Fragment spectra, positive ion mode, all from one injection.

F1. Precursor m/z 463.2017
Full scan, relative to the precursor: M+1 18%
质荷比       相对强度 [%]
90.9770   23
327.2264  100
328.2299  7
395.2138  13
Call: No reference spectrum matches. Formula: undetermined. Retention 634 s. CE 40.

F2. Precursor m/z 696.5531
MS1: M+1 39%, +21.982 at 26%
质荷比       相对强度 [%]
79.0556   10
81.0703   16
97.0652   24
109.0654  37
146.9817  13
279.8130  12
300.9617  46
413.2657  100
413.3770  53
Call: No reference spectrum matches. Formula: undetermined. By mass alone: 109.0654 C7H9O+, 97.0652 C6H9O+, 81.0703 C6H9+. Retention 634 s. CE 40.

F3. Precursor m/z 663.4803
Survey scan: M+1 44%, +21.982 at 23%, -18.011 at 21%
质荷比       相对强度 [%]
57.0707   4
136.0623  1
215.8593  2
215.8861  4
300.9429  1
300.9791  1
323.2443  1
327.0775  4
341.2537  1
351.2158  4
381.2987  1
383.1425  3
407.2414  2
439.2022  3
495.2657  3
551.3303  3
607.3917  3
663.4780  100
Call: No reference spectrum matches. Formula: undetermined. By mass alone: 57.0707 C4H9+. Retention 634 s. CE 40.

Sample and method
Source: Triticum aestivum
Instrument: Thermo Q Exactive HF-X Orbitrap
Run details: extract: 80% methanol; strain: Zhengmai 7698; method: positive polarity, C18; material: grain; sample source: wheat grains; cultivar: ZM7698
Dataset: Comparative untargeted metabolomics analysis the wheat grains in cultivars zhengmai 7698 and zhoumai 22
